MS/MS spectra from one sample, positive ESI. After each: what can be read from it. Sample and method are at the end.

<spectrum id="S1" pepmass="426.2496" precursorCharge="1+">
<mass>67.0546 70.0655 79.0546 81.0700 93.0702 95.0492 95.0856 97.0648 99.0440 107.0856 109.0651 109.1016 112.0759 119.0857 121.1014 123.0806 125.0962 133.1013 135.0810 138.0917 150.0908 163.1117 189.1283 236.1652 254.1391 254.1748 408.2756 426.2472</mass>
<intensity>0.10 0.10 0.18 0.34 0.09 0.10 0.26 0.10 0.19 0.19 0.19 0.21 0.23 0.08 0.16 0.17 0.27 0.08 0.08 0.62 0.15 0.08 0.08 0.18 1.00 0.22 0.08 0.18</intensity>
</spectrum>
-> Formula candidates: C22H36NO7+ (score 0.56, explains 96%). Assuming C22H36NO7+: peaks explained: 254.1748 C14H24NO3+, 254.1391 C13H20NO4+, 236.1652 C14H22NO2+, 189.1283 C13H17O+, 163.1117 C11H15O+, 150.0908 C9H12NO+, 135.0810 C9H11O+, 133.1013 C10H13+, 125.0962 C8H13O+, 123.0806 C8H11O+, 121.1014 C9H13+, 119.0857 C9H11+, 109.1016 C8H13+, 109.0651 C7H9O+, 107.0856 C8H11+, 99.0440 C5H7O2+, 97.0648 C6H9O+, 95.0856 C7H11+, 95.0492 C6H7O+, 93.0702 C7H9+, 81.0700 C6H9+, 79.0546 C6H7+, 67.0546 C5H7+. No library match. RT 4.9 min.

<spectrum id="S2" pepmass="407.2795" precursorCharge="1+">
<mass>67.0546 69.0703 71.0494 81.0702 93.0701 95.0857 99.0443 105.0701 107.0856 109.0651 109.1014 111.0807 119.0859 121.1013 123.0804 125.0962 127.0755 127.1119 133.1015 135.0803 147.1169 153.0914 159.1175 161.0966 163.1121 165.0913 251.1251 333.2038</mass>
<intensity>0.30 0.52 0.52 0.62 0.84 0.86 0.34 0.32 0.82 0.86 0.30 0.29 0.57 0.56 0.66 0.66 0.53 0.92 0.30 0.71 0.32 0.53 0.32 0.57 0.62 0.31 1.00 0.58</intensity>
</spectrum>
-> Ion C24H39O5+, likely [M+H]+ of C24H38O5; structure open. (p = 0.88). RT 4.8 min.
Peak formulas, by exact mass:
- 67.0546: C5H7+
- 69.0703: C5H9+
- 71.0494: C4H7O+
- 81.0702: C6H9+
- 93.0701: C7H9+
- 95.0857: C7H11+
- 99.0443: C5H7O2+
- 105.0701: C8H9+
- 107.0856: C8H11+
- 109.0651: C7H9O+
- 109.1014: C8H13+
- 111.0807: C7H11O+
- 119.0859: C9H11+
- 121.1013: C9H13+
- 123.0804: C8H11O+
- 125.0962: C8H13O+
- 127.0755: C7H11O2+
- 127.1119: C8H15O+
- 133.1015: C10H13+
- 135.0803: C9H11O+
- 147.1169: C11H15+
- 153.0914: C9H13O2+
- 159.1175: C12H15+
- 161.0966: C11H13O+
- 163.1121: C11H15O+
- 165.0913: C10H13O2+

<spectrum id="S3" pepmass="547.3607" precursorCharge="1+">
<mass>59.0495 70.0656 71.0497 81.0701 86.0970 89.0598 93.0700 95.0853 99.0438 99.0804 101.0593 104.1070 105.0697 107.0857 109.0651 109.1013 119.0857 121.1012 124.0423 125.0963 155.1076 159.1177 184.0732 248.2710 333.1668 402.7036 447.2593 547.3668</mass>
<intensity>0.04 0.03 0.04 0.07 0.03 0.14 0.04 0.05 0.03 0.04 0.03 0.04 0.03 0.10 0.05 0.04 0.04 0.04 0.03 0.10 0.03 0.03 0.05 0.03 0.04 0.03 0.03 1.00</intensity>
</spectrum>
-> Small ions: 159.1177 C12H15+, 125.0963 C8H13O+, 121.1012 C9H13+, 119.0857 C9H11+, 109.1013 C8H13+, 109.0651 C7H9O+, 107.0857 C8H11+, 105.0697 C8H9+, 104.1070 C5H14NO+, 99.0804 C6H11O+, 95.0853 C7H11+, 93.0700 C7H9+, 89.0598 C4H9O2+, 86.0970 C5H12N+, 81.0701 C6H9+, 71.0497 C4H7O+, 70.0656 C4H8N+, 59.0495 C3H7O+. Possible markers: 104.1070 (choline), 89.0598 (polyethylene glycol unit), 70.0656 (proline immonium). No formula scored well. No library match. RT 4.9 min.

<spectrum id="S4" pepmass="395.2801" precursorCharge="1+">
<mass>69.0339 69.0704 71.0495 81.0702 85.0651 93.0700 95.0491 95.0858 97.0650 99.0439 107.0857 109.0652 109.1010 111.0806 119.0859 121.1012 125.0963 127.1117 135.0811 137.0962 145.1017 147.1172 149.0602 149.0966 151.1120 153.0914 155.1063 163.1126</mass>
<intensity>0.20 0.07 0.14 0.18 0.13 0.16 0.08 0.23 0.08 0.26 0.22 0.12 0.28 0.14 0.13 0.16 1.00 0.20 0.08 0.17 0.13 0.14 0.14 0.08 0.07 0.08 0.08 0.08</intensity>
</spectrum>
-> Ion formula C23H39O5+; adduct and structure open. This scan alone may not settle the call. (p = 0.93). RT 4.9 min.
Peak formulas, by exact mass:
- 69.0339: C4H5O+
- 69.0704: C5H9+
- 71.0495: C4H7O+
- 81.0702: C6H9+
- 85.0651: C5H9O+
- 93.0700: C7H9+
- 95.0491: C6H7O+
- 95.0858: C7H11+
- 97.0650: C6H9O+
- 99.0439: C5H7O2+
- 107.0857: C8H11+
- 109.0652: C7H9O+
- 109.1010: C8H13+
- 111.0806: C7H11O+
- 119.0859: C9H11+
- 121.1012: C9H13+
- 125.0963: C8H13O+
- 127.1117: C8H15O+
- 135.0811: C9H11O+
- 137.0962: C9H13O+
- 145.1017: C11H13+
- 147.1172: C11H15+
- 149.0602: C9H9O2+
- 149.0966: C10H13O+
- 151.1120: C10H15O+
- 153.0914: C9H13O2+
- 155.1063: C9H15O2+
- 163.1126: C11H15O+

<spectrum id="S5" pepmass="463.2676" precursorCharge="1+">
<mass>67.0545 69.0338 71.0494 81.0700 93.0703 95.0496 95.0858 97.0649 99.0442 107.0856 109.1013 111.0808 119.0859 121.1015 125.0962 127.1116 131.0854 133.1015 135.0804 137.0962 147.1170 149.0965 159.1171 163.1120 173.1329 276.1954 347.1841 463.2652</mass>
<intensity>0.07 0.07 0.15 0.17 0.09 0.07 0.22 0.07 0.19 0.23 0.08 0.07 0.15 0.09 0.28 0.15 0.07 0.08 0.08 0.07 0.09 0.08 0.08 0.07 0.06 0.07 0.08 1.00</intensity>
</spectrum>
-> Tentative composition C24H40NaO7+. Another ion of the same compound would help confirm this. (p = 0.63). RT 4.8 min.
Peak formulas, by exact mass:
- 67.0545: C5H7+
- 69.0338: C4H5O+
- 71.0494: C4H7O+
- 81.0700: C6H9+
- 93.0703: C7H9+
- 95.0496: C6H7O+
- 95.0858: C7H11+
- 97.0649: C6H9O+
- 99.0442: C5H7O2+
- 107.0856: C8H11+
- 109.1013: C8H13+
- 111.0808: C7H11O+
- 119.0859: C9H11+
- 121.1015: C9H13+
- 125.0962: C8H13O+
- 127.1116: C8H15O+
- 131.0854: C10H11+
- 133.1015: C10H13+
- 135.0804: C9H11O+
- 137.0962: C9H13O+
- 147.1170: C11H15+
- 149.0965: C10H13O+
- 159.1171: C12H15+
- 163.1120: C11H15O+
- 173.1329: C13H17+
- 347.1841: C18H28NaO5+ (C6H12O2 lost)
- 463.2652: C24H40NaO7+ precursor

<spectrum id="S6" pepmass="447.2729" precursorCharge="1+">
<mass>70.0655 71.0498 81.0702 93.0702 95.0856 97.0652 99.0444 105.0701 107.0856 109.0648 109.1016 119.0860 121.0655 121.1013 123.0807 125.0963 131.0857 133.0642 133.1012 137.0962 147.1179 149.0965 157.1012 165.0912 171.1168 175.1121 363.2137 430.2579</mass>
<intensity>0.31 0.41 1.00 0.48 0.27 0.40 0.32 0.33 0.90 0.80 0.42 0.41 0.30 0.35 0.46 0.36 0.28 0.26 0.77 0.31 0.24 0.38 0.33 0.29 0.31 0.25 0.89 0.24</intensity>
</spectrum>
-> Small ions: 171.1168 C13H15+, 157.1012 C12H13+, 149.0965 C10H13O+, 137.0962 C9H13O+, 133.1012 C10H13+, 131.0857 C10H11+, 125.0963 C8H13O+, 123.0807 C8H11O+, 121.1013 C9H13+, 121.0655 C8H9O+, 119.0860 C9H11+, 109.1016 C8H13+, 109.0648 C7H9O+, 107.0856 C8H11+, 105.0701 C8H9+, 99.0444 C5H7O2+, 97.0652 C6H9O+, 95.0856 C7H11+, 93.0702 C7H9+, 81.0702 C6H9+, 71.0498 C4H7O+, 70.0655 C4H8N+. Possible markers: 70.0655 (proline immonium). No formula scored well. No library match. RT 5.0 min.

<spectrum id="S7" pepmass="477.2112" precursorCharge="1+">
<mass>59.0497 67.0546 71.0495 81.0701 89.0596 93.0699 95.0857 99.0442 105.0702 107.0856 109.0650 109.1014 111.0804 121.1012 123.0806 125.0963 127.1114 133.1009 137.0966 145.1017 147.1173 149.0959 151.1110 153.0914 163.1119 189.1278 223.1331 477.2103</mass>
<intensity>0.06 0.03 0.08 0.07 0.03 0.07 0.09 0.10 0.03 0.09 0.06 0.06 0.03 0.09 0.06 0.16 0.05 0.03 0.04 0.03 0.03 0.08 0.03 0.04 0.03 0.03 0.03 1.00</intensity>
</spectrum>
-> Tentative composition C25H33O9+. This spectrum alone may not be enough to confirm it. (p = 0.64). RT 5.0 min.
Peak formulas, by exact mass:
- 59.0497: C3H7O+
- 67.0546: C5H7+
- 71.0495: C4H7O+
- 81.0701: C6H9+
- 89.0596: C4H9O2+
- 93.0699: C7H9+
- 95.0857: C7H11+
- 99.0442: C5H7O2+
- 105.0702: C8H9+
- 107.0856: C8H11+
- 109.0650: C7H9O+
- 109.1014: C8H13+
- 111.0804: C7H11O+
- 121.1012: C9H13+
- 123.0806: C8H11O+
- 125.0963: C8H13O+
- 127.1114: C8H15O+
- 133.1009: C10H13+
- 137.0966: C9H13O+
- 145.1017: C11H13+
- 147.1173: C11H15+
- 149.0959: C10H13O+
- 151.1110: C10H15O+
- 153.0914: C9H13O2+
- 163.1119: C11H15O+
- 189.1278: C13H17O+
- 223.1331: C13H19O3+
- 477.2103: C25H33O9+ precursor

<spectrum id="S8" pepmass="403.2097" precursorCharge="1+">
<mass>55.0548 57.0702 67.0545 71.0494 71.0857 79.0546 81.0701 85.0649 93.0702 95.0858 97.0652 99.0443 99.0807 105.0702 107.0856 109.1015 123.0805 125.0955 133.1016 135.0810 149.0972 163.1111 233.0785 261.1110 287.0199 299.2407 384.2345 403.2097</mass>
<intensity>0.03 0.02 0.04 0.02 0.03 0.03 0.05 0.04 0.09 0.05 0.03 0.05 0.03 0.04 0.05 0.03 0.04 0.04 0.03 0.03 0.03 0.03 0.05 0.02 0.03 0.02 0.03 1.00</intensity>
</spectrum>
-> Tentative composition C21H32NaO6+. (p = 0.59). RT 4.9 min.
Peak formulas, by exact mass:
- 55.0548: C4H7+
- 57.0702: C4H9+
- 67.0545: C5H7+
- 71.0494: C4H7O+
- 71.0857: C5H11+
- 79.0546: C6H7+
- 81.0701: C6H9+
- 85.0649: C5H9O+
- 93.0702: C7H9+
- 95.0858: C7H11+
- 97.0652: C6H9O+
- 99.0443: C5H7O2+
- 99.0807: C6H11O+
- 105.0702: C8H9+
- 107.0856: C8H11+
- 109.1015: C8H13+
- 123.0805: C8H11O+
- 125.0955: C8H13O+
- 133.1016: C10H13+
- 135.0810: C9H11O+
- 149.0972: C10H13O+
- 163.1111: C11H15O+
- 233.0785: C11H14NaO4+ (C10H18O2 lost)
- 261.1110: C13H18NaO4+ (C8H14O2 lost)
- 403.2097: C21H32NaO6+ precursor

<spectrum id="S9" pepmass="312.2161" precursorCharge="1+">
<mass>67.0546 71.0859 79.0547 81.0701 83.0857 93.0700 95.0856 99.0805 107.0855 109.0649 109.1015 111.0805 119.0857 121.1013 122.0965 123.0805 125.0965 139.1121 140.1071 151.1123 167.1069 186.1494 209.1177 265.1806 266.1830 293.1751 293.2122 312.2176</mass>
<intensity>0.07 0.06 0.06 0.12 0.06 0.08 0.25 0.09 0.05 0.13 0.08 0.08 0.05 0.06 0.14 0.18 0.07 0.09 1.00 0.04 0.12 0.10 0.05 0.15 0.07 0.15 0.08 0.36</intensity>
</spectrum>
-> Tentative composition C17H30NO4+. (p = 0.61). RT 4.8 min.
Peak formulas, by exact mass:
- 67.0546: C5H7+
- 71.0859: C5H11+
- 79.0547: C6H7+
- 81.0701: C6H9+
- 83.0857: C6H11+
- 93.0700: C7H9+
- 95.0856: C7H11+
- 99.0805: C6H11O+
- 107.0855: C8H11+
- 109.0649: C7H9O+
- 109.1015: C8H13+
- 111.0805: C7H11O+
- 119.0857: C9H11+ (C8H19NO4 lost)
- 121.1013: C9H13+ (C8H17NO4 lost)
- 122.0965: C8H12N+ (C9H18O4 lost)
- 123.0805: C8H11O+ (C9H19NO3 lost)
- 125.0965: C8H13O+ (C9H17NO3 lost)
- 139.1121: C9H15O+ (C8H15NO3 lost)
- 140.1071: C8H14NO+ (C9H16O3 lost)
- 151.1123: C10H15O+ (C7H15NO3 lost)
- 167.1069: C10H15O2+ (C7H15NO2 lost)
- 186.1494: C10H20NO2+ (C7H10O2 lost)
- 209.1177: C12H17O3+ (C5H13NO lost)
- 265.1806: C16H25O3+ (CH5NO lost)
- 312.2176: C17H30NO4+ precursor

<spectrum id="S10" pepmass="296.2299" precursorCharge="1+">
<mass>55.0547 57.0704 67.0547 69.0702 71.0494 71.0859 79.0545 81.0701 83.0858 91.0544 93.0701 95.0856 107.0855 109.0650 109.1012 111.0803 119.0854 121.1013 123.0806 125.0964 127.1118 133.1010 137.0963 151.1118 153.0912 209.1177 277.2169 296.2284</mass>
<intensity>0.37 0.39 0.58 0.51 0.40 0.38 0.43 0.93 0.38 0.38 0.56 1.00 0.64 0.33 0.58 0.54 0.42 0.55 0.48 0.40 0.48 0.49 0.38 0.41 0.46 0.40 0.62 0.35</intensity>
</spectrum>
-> Ion C18H31O3+, likely [M+H]+ of C18H30O3; structure open. What was isolated is the M+1 isotope of that ion. (p = 0.81). RT 4.9 min.

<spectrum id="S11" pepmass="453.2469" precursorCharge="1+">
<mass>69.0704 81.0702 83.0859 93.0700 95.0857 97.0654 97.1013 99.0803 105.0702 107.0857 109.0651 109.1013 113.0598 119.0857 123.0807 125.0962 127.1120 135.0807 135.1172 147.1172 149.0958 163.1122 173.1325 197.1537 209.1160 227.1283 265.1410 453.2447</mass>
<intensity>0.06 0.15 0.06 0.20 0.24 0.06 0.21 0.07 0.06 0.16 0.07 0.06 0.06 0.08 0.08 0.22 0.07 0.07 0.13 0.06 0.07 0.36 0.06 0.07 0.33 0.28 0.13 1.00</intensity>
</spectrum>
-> Tentative composition C22H38NaO8+. Another ion of the same compound would help confirm this. (p = 0.90). RT 5.0 min.
Peak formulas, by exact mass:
- 69.0704: C5H9+
- 81.0702: C6H9+
- 83.0859: C6H11+
- 93.0700: C7H9+
- 95.0857: C7H11+
- 97.0654: C6H9O+
- 97.1013: C7H13+
- 99.0803: C6H11O+
- 105.0702: C8H9+
- 107.0857: C8H11+
- 109.0651: C7H9O+
- 109.1013: C8H13+
- 113.0598: C6H9O2+
- 119.0857: C9H11+
- 123.0807: C8H11O+
- 125.0962: C8H13O+
- 127.1120: C8H15O+
- 135.0807: C9H11O+
- 135.1172: C10H15+
- 147.1172: C11H15+
- 149.0958: C10H13O+
- 163.1122: C11H15O+
- 173.1325: C13H17+
- 197.1537: C12H21O2+
- 209.1160: C10H18NaO3+
- 227.1283: C12H19O4+
- 265.1410: C13H22NaO4+ (C9H16O4 lost)
- 453.2447: C22H38NaO8+ precursor

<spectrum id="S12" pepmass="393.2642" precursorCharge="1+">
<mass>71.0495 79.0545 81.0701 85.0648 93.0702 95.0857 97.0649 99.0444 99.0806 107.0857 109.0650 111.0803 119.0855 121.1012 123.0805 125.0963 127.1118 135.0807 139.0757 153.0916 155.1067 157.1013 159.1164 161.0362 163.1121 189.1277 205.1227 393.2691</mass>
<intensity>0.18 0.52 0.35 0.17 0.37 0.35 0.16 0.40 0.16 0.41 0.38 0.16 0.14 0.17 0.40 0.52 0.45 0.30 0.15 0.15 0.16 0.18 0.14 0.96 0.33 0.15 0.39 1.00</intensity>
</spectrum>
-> Small ions: 163.1121 C11H15O+, 159.1164 C12H15+, 157.1013 C12H13+, 155.1067 C9H15O2+, 153.0916 C9H13O2+, 139.0757 C8H11O2+, 135.0807 C9H11O+, 127.1118 C8H15O+, 125.0963 C8H13O+, 123.0805 C8H11O+, 121.1012 C9H13+, 119.0855 C9H11+, 111.0803 C7H11O+, 109.0650 C7H9O+, 107.0857 C8H11+, 99.0806 C6H11O+, 99.0444 C5H7O2+, 97.0649 C6H9O+, 95.0857 C7H11+, 93.0702 C7H9+, 85.0648 C5H9O+, 81.0701 C6H9+, 79.0545 C6H7+, 71.0495 C4H7O+. No formula scored well. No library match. RT 5.0 min.

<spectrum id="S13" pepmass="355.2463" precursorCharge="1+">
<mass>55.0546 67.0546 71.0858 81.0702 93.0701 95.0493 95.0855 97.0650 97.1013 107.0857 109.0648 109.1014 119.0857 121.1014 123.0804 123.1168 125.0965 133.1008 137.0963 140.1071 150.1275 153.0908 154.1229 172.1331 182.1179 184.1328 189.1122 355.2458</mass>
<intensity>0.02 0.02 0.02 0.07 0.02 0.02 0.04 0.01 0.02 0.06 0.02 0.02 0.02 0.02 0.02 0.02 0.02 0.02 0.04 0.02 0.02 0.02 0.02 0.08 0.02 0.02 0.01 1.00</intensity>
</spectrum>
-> Small ions: 154.1229 C9H16NO+, 150.1275 C10H16N+, 140.1071 C8H14NO+, 137.0963 C9H13O+, 133.1008 C10H13+, 125.0965 C8H13O+, 123.1168 C9H15+, 123.0804 C8H11O+, 121.1014 C9H13+, 119.0857 C9H11+, 109.1014 C8H13+, 109.0648 C7H9O+, 107.0857 C8H11+, 97.1013 C7H13+, 97.0650 C6H9O+, 95.0855 C7H11+, 95.0493 C6H7O+, 93.0701 C7H9+, 81.0702 C6H9+, 71.0858 C5H11+, 67.0546 C5H7+, 55.0546 C4H7+. No formula scored well. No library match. RT 5.0 min.

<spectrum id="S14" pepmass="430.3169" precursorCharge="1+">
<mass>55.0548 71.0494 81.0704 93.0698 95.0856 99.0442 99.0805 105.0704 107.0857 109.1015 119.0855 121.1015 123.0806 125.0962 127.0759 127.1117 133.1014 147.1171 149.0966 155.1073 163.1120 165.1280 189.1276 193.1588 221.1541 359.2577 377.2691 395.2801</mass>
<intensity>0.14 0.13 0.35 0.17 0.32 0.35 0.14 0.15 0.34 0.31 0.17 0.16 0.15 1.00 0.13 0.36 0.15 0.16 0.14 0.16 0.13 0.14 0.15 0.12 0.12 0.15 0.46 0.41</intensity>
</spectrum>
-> Ion C23H44NO6+, likely [M+NH4]+ of C23H40O6; structure open. (p = 0.87). RT 4.9 min.
Peak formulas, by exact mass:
- 55.0548: C4H7+
- 71.0494: C4H7O+
- 81.0704: C6H9+
- 93.0698: C7H9+
- 95.0856: C7H11+
- 99.0442: C5H7O2+
- 99.0805: C6H11O+
- 105.0704: C8H9+
- 107.0857: C8H11+
- 109.1015: C8H13+
- 119.0855: C9H11+
- 121.1015: C9H13+
- 123.0806: C8H11O+
- 125.0962: C8H13O+
- 127.0759: C7H11O2+
- 127.1117: C8H15O+
- 133.1014: C10H13+
- 147.1171: C11H15+
- 149.0966: C10H13O+
- 155.1073: C9H15O2+
- 163.1120: C11H15O+
- 165.1280: C11H17O+
- 189.1276: C13H17O+
- 193.1588: C13H21O+
- 221.1541: C14H21O2+
- 359.2577: C23H35O3+ (H9NO3 lost)
- 377.2691: C23H37O4+ (2 H2O + NH3 lost)
- 395.2801: C23H39O5+ (H2O + NH3 lost)

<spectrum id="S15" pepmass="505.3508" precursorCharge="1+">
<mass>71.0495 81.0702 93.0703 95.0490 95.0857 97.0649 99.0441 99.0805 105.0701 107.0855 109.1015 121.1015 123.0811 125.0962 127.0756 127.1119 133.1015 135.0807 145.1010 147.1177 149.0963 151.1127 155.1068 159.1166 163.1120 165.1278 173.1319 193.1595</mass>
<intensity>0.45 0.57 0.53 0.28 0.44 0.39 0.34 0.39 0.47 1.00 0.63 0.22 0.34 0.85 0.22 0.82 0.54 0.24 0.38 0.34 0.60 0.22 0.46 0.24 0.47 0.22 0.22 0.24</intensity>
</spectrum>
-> Ion C30H49O6+, likely [M+H]+ of C30H48O6; structure open. This scan alone may not settle the call. (p = 0.84). RT 4.9 min.
Peak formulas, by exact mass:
- 71.0495: C4H7O+
- 81.0702: C6H9+
- 93.0703: C7H9+
- 95.0490: C6H7O+
- 95.0857: C7H11+
- 97.0649: C6H9O+
- 99.0441: C5H7O2+
- 99.0805: C6H11O+
- 105.0701: C8H9+
- 107.0855: C8H11+
- 109.1015: C8H13+
- 121.1015: C9H13+
- 123.0811: C8H11O+
- 125.0962: C8H13O+
- 127.0756: C7H11O2+
- 127.1119: C8H15O+
- 133.1015: C10H13+
- 135.0807: C9H11O+
- 145.1010: C11H13+
- 147.1177: C11H15+
- 149.0963: C10H13O+
- 151.1127: C10H15O+
- 155.1068: C9H15O2+
- 159.1166: C12H15+
- 163.1120: C11H15O+
- 165.1278: C11H17O+
- 173.1319: C13H17+
- 193.1595: C13H21O+

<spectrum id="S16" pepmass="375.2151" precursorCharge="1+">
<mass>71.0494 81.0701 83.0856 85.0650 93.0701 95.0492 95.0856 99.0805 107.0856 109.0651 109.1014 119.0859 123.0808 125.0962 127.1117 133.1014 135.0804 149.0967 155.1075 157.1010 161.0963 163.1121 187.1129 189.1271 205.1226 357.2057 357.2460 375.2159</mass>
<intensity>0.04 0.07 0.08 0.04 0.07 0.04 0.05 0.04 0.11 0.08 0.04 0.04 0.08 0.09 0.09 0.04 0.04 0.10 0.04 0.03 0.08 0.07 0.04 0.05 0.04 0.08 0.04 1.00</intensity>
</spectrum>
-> Tentative composition C20H32NaO5+. (p = 0.72). RT 4.8 min.
Peak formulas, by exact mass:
- 71.0494: C4H7O+
- 81.0701: C6H9+
- 83.0856: C6H11+
- 85.0650: C5H9O+
- 93.0701: C7H9+
- 95.0492: C6H7O+
- 95.0856: C7H11+
- 99.0805: C6H11O+
- 107.0856: C8H11+
- 109.0651: C7H9O+
- 109.1014: C8H13+
- 119.0859: C9H11+
- 123.0808: C8H11O+
- 125.0962: C8H13O+
- 127.1117: C8H15O+
- 133.1014: C10H13+
- 135.0804: C9H11O+
- 149.0967: C10H13O+
- 155.1075: C9H15O2+
- 157.1010: C12H13+
- 161.0963: C11H13O+
- 163.1121: C11H15O+
- 187.1129: C13H15O+ (C7H17NaO4 lost)
- 189.1271: C13H17O+ (C7H15NaO4 lost)
- 205.1226: C13H17O2+ (C7H15NaO3 lost)
- 375.2159: C20H32NaO5+ precursor

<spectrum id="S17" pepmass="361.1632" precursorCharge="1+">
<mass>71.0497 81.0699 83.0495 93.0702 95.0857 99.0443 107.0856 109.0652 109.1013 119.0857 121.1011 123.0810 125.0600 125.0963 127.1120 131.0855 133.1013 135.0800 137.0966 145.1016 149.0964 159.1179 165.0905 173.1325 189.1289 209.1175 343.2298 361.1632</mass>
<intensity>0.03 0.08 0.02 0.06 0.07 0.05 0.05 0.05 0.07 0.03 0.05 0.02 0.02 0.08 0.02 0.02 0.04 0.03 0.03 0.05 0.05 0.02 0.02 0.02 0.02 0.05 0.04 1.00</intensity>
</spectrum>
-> Ion C18H26NaO6+, likely [M+Na]+ of C18H26O6; structure open. This scan alone may not settle the call. (p = 0.77). RT 4.8 min.
Peak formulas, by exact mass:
- 71.0497: C4H7O+
- 81.0699: C6H9+
- 83.0495: C5H7O+
- 93.0702: C7H9+
- 95.0857: C7H11+
- 99.0443: C5H7O2+
- 107.0856: C8H11+
- 109.0652: C7H9O+
- 109.1013: C8H13+
- 119.0857: C9H11+
- 121.1011: C9H13+
- 123.0810: C8H11O+
- 125.0600: C7H9O2+
- 125.0963: C8H13O+
- 127.1120: C8H15O+
- 131.0855: C10H11+
- 133.1013: C10H13+
- 135.0800: C9H11O+
- 137.0966: C9H13O+
- 145.1016: C11H13+
- 149.0964: C10H13O+
- 159.1179: C12H15+
- 165.0905: C10H13O2+ (C8H13NaO4 lost)
- 173.1325: C13H17+ (C5H9NaO6 lost)
- 209.1175: C12H17O3+ (C6H9NaO3 lost)
- 361.1632: C18H26NaO6+ precursor

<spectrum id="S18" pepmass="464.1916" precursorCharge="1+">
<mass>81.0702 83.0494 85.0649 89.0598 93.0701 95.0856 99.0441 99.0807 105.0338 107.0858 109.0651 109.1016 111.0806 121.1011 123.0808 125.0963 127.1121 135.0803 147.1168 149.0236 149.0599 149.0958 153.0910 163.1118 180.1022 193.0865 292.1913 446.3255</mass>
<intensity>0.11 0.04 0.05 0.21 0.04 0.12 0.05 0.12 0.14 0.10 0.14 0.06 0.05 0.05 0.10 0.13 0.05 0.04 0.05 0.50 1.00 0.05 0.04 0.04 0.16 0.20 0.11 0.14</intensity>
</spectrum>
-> Ion C23H30NO9+, likely [M+NH4]+ of C23H26O9; structure open. (p = 0.74). RT 4.9 min.
Peak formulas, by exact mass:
- 81.0702: C6H9+
- 83.0494: C5H7O+
- 85.0649: C5H9O+
- 89.0598: C4H9O2+
- 93.0701: C7H9+
- 95.0856: C7H11+
- 99.0441: C5H7O2+
- 99.0807: C6H11O+
- 105.0338: C7H5O+
- 107.0858: C8H11+
- 109.0651: C7H9O+
- 109.1016: C8H13+
- 111.0806: C7H11O+
- 121.1011: C9H13+
- 123.0808: C8H11O+
- 125.0963: C8H13O+
- 127.1121: C8H15O+
- 135.0803: C9H11O+
- 147.1168: C11H15+
- 149.0236: C8H5O3+
- 149.0599: C9H9O2+
- 149.0958: C10H13O+
- 153.0910: C9H13O2+
- 163.1118: C11H15O+
- 180.1022: C10H14NO2+
- 193.0865: C11H13O3+
- 292.1913: C17H26NO3+ (C6H4O6 lost)

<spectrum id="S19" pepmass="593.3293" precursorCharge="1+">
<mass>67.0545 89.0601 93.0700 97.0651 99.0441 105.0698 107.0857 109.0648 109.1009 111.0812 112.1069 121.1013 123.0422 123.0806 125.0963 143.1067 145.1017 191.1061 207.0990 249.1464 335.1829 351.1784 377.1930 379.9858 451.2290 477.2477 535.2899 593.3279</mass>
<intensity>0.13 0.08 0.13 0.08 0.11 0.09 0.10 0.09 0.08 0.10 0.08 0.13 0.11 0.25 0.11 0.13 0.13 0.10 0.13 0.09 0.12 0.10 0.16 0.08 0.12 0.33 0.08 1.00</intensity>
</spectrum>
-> Small ions: 145.1017 C11H13+, 143.1067 C8H15O2+, 125.0963 C8H13O+, 123.0806 C8H11O+, 121.1013 C9H13+, 111.0812 C7H11O+, 109.1009 C8H13+, 109.0648 C7H9O+, 107.0857 C8H11+, 105.0698 C8H9+, 99.0441 C5H7O2+, 97.0651 C6H9O+, 93.0700 C7H9+, 89.0601 C4H9O2+, 67.0545 C5H7+. Possible markers: 89.0601 (polyethylene glycol unit). Formula candidates: C30H50NaO10+ (score 0.21, explains 91%). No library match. RT 4.8 min.

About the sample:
Species: Homo sapiens
Mass spectrometer: Q Exactive
Preparation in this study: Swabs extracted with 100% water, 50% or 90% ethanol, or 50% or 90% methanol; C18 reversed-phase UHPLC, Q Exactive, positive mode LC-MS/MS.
Material: feces
Extract: 100% water
Method: C18 RP-UHPLC Q Exactive positive
Swab type: S3
Dataset: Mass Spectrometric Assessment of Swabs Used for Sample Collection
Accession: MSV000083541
